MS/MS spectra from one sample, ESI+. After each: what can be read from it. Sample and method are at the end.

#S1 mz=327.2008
89.0592	100	C4H9O2+
133.0854	92	C6H13O3+ (C8H18O5 lost)
327.1974	43	C14H31O8+ (precursor)
91.0537	25	C7H7+
295.0958	20
177.1116	15	C8H17O4+ (C6H14O4 lost)
253.0854	13
185.0259	9
71.0851	9	C5H11+
267.1009	9
ID: Likely heptaethylene glycol, OCCOCCOCCOCCOCCOCCOCCO or a close isomer (C14H30O8, [M+H]+). (p = 0.82). Observed at 0.0 min.
Possible structures for C14H30O8 [M+H]+ (probability): heptaethylene glycol, OCCOCCOCCOCCOCCOCCOCCO: 43% | not listed: 57%

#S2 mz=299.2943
299.2938	100	C19H39O2+ (precursor)
103.0749	14	C5H11O2+ (C14H28 lost)
71.0851	9	C5H11+
85.1007	9	C6H13+
117.0905	8	C6H13O2+ (C13H26 lost)
91.0538	8
57.0695	7	C4H9+
97.1007	6	C7H13+
83.0851	6	C6H11+
69.0695	5	C5H9+
ID: Tentatively Methyl stearate, CCCCCCCCCCCCCCCCCC(=O)OC or a related isomer (C19H38O2, [M+H]+). Class: Fatty Acyls. (p = 0.51). Observed at 0.0 min.
Possible structures for C19H38O2 [M+H]+ (probability): Methyl stearate, CCCCCCCCCCCCCCCCCC(=O)OC: 26% | not listed: 74%

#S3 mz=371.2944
371.2933	100	C25H39O2+ (precursor)
89.0592	55
133.0854	47
261.1843	13	C17H25O2+ (C8H14 lost)
215.1790	12	C16H23+ (C9H16O2 lost)
275.2002	10	C18H27O2+ (C7H12 lost)
339.2672	10	C24H35O+ (CH4O lost)
149.1319	10	C11H17+
177.1114	10
135.1163	9	C10H15+
ID: Likely Methyl Deoxycholate, COC(=O)CCC(C)C1CCC2C3CCC4CC(O)CCC4(C)C3CC(O)C12C or a close isomer (C25H42O4, [M+H-2H2O]+). Class: Steroids and steroid derivatives. (p = 0.74). Observed at 0.1 min.
Possible structures for C25H42O4 [M+H-2H2O]+ (probability): Methyl Deoxycholate, COC(=O)CCC(C)C1CCC2C3CCC4CC(O)CCC4(C)C3CC(O)C12C: 12% | COC(=O)CCC(C)C1CCC2C3C(O)CC4CC(O)CCC4(C)C3CCC12C: 4% | not listed: 84%

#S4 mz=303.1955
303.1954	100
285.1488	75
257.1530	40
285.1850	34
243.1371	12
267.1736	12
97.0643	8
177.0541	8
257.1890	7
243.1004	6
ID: Ion formula C19H27O3+; adduct and structure open. Observed at 0.2 min.

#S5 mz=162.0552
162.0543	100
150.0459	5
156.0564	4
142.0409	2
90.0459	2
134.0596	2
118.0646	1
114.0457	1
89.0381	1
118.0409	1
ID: Ion formula C9H8NO2+; adduct and structure open. Observed at 0.4 min.

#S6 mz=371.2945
371.2934	100	C25H39O2+ (precursor)
89.0592	61
133.0855	51
261.1840	13	C17H25O2+ (C8H14 lost)
339.2668	12	C24H35O+ (CH4O lost)
215.1789	11	C16H23+ (C9H16O2 lost)
275.1998	11	C18H27O2+ (C7H12 lost)
235.1685	11	C15H23O2+ (C10H16 lost)
161.1319	10	C12H17+
149.1319	10	C11H17+
ID: Likely Methyl Deoxycholate, COC(=O)CCC(C)C1CCC2C3CCC4CC(O)CCC4(C)C3CC(O)C12C or a close isomer (C25H42O4, [M+H-2H2O]+). Class: Steroids and steroid derivatives. (p = 0.74). Observed at 0.5 min.
Possible structures for C25H42O4 [M+H-2H2O]+ (probability): Methyl Deoxycholate, COC(=O)CCC(C)C1CCC2C3CCC4CC(O)CCC4(C)C3CC(O)C12C: 12% | COC(=O)CCC(C)C1CCC2C3C(O)CC4CC(O)CCC4(C)C3CCC12C: 4% | not listed: 84%

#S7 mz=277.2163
277.2156	100	C18H29O2+ (precursor)
231.1372	17
193.0489	16
259.1313	15
135.1164	13	C10H15+ (C8H14O2 lost)
217.1215	12
259.2049	11	C18H27O+ (H2O lost)
121.1007	10	C9H13+ (C9H16O2 lost)
149.1319	10	C11H17+ (C7H12O2 lost)
259.1680	9
ID: Ion formula C18H29O2+; adduct and structure open. (p = 0.97). Observed at 0.5 min.

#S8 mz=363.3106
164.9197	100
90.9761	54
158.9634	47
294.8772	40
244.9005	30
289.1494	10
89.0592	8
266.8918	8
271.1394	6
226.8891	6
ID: Ion formula C20H43O5+; adduct and structure open. A better scan would help confirm this. Some main peaks are unassigned, so the spectrum may be mixed. Observed at 0.6 min.

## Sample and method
Source given for the study: environmental samples
Instrument: LTQ Orbitrap Elite
Setting: river water (Tijuana River)
Extract: PPL solid-phase extraction
Method: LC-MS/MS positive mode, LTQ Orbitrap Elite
Site: Tijuana River
Latitude and longitude as deposited: 32.55 N, 117.08 W
Material: seawater or river water
Dataset: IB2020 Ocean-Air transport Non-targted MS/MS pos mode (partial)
